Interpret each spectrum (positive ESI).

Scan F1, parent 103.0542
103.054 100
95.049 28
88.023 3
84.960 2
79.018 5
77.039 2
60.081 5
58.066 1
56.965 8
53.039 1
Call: Ion formula C8H7+; adduct and structure open. May be an in-source fragment. RT = 0.5 min

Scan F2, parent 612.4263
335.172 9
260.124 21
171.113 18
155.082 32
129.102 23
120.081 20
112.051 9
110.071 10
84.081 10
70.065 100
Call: Small ions: 171.113 C8H15N2O2+, 120.081 C8H10N+, 112.051 C4H6N3O+, 110.071 C5H8N3+, 84.081 C5H10N+, 70.065 C4H8N+. No formula scored well. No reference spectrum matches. RT = 0.5 min

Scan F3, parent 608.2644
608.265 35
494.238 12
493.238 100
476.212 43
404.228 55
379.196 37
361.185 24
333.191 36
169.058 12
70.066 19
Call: C24H39N7NaO10+; most likely C24H39N7O10 as [M+Na]+. No structure assigned. Confidence 0.73. RT = 0.5 min.
Peak formulas, by exact mass: 608.265 precursor | 493.238 C20H34N6NaO7+ loss of C4H5NO3 | 169.058 C5H10N2NaO3+ | 70.066 C4H8N+

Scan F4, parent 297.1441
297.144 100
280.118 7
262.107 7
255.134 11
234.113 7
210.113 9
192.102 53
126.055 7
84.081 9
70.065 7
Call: C14H21N2O5+; most likely C14H20N2O5 as [M+H]+. No structure assigned. Class: Carboxylic acids and derivatives. This scan alone may not settle the call. Confidence 0.91. RT = 0.6 min.
Chance of each structure for C14H20N2O5 [M+H]+: CC(=O)NC(CCCCn1cc(O)c(=O)cc1C)C(=O)O (in silico): 7% | CC(=O)NC(CCCCn1ccc(=O)c(O)c1C)C(=O)O (in silico): 5% | CC(=O)NC(CCCCNCC(=O)c1ccco1)C(=O)O (in silico): 4% | something else: 84%
Peak formulas, by exact mass: 297.144 precursor | 280.118 C14H18NO5+ loss of NH3 | 262.107 C14H16NO4+ loss of H2O + NH3 | 255.134 C12H19N2O4+ loss of C2H2O | 234.113 C13H16NO3+ loss of CH5NO2 | 210.113 C11H16NO3+ loss of C3H5NO2 | 192.102 C11H14NO2+ loss of C3H7NO3 | 126.055 C6H8NO2+ loss of C8H13NO3 | 84.081 C5H10N+ | 70.065 C4H8N+

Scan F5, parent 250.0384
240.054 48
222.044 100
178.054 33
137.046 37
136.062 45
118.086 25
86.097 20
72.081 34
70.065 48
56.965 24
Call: Reads as calcium adduct ion (CaC10H12NO4+). This scan alone may not settle the call. Confidence 0.92. RT = 0.5 min

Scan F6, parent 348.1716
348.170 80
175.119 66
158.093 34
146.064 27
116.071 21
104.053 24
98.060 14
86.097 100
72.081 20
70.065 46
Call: Ion formula probably C13H26N5O4S+. Confidence 0.68. RT = 0.5 min.
Peak formulas, by exact mass: 348.170 precursor | 175.119 C6H15N4O2+ loss of C7H11NO2S | 158.093 C6H12N3O2+ loss of C7H14N2O2S | 146.064 C6H12NOS+ | 116.071 C5H10NO2+ | 104.053 C4H10NS+ | 98.060 C5H8NO+ | 86.097 C5H12N+ | 72.081 C4H10N+ | 70.065 C4H8N+

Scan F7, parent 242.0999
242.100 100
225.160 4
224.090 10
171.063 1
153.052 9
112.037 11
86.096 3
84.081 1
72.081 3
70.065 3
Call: Likely pantothenic acid, CC(C)(CO)C(O)C(=O)NCCC(=O)O (C9H17NO5, [M+Na]+). Confidence 0.81. RT = 0.5 min.
Chance of each structure for C9H17NO5 [M+Na]+: pantothenic acid, CC(C)(CO)C(O)C(=O)NCCC(=O)O: 81% | something else: 19%
Peak formulas, by exact mass: 242.100 precursor | 224.090 C9H15NNaO4+ loss of H2O | 171.063 C6H12NaO4+ loss of C3H5NO | 153.052 C6H10NaO3+ loss of C3H7NO2 | 112.037 C3H7NNaO2+ loss of C6H10O3 | 86.096 C5H12N+ loss of C4H5NaO5 | 84.081 C5H10N+ loss of C4H7NaO5 | 72.081 C4H10N+ loss of C5H7NaO5 | 70.065 C4H8N+ loss of C5H9NaO5

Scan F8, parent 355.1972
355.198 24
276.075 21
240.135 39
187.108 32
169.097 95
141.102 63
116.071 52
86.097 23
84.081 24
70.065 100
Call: [M+H]+ of C16H26N4O5; probably CC(N)C(=O)N1CCCC1C(=O)NC(C)C(=O)N1CCCC1C(=O)O or a near isomer. Class: Polypeptides. Confidence 0.74. RT = 0.5 min.
Chance of each structure for C16H26N4O5 [M+H]+: CC(N)C(=O)N1CCCC1C(=O)NC(C)C(=O)N1CCCC1C(=O)O: 74% | something else: 26%
Peak formulas, by exact mass: 355.198 precursor | 240.135 C11H18N3O3+ loss of C5H9NO2 | 187.108 C8H15N2O3+ loss of C8H12N2O2 | 169.097 C8H13N2O2+ loss of C8H14N2O3 | 141.102 C7H13N2O+ | 116.071 C5H10NO2+ | 86.097 C5H12N+ | 84.081 C5H10N+ | 70.065 C4H8N+
